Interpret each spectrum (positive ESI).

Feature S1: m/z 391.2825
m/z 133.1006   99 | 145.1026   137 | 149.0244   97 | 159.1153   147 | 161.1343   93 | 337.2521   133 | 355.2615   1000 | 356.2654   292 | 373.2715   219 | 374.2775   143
Precursor loses H2O to 373.2715, 2 H2O to 355.2615, 3 H2O to 337.2521. By mass alone: 133.1006 C10H13+. Ranked ion formulas (unconfirmed): C22H40NaO4+ (score 0.12, explains 62%). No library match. It comes off at 343 s.

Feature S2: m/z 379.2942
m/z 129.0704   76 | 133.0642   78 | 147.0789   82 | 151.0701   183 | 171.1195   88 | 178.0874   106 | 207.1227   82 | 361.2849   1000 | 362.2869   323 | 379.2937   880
Precursor loses H2O to 361.2849. By mass alone: 129.0704 C10H9+. No formula scored well. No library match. It comes off at 363 s.

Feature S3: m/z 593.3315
m/z 180.1015   1000 C10H14NO2+ | 181.1041   181 | 303.1694   641 C17H23N2O3+ | 304.1729   170 | 343.1675   137 | 344.1675   130 C14H24N4O6+• | 468.2482   177 C26H34N3O5+ | 469.2472   55 C30H33N2O3+ | 591.3351   50 | 593.3289   144 C33H45N4O6+ precursor
[M+H]+ of C33H44N4O6; best candidate, uncertain: Urobilinogen, CCC1=C(C)C(Cc2[nH]c(Cc3[nH]c(CC4NC(=O)C(C)=C4CC)c(C)c3CCC(=O)O)c(CCC(=O)O)c2C)NC1=O. Likely class: Tetrapyrroles and derivatives. It comes off at 406 s.
Ranked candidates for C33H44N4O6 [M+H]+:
Urobilinogen, CCC1=C(C)C(Cc2[nH]c(Cc3[nH]c(CC4NC(=O)C(C)=C4CC)c(C)c3CCC(=O)O)c(CCC(=O)O)c2C)NC1=O, p=0.65
CCC1=C(C)C(Cc2[nH]c(Cc3[nH]c(CC4NC(=O)C(CC)=C4C)c(C)c3CCC(=O)O)c(CCC(=O)O)c2C)NC1=O, p=0.06
none of these, p=0.29

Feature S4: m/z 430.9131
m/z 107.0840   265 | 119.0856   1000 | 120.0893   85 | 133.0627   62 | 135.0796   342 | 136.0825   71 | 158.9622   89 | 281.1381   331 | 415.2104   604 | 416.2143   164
By mass alone: 119.0856 C9H11+. No formula scored well. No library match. It comes off at 432 s.

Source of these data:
Organism: Homo sapiens
MS platform: maXis
Study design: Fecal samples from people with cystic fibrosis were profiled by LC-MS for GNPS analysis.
Run details: clinical group: cystic fibrosis; material: feces
Dataset: CF Fecal study
Keywords: cystic fibrosis, fecal
Accession: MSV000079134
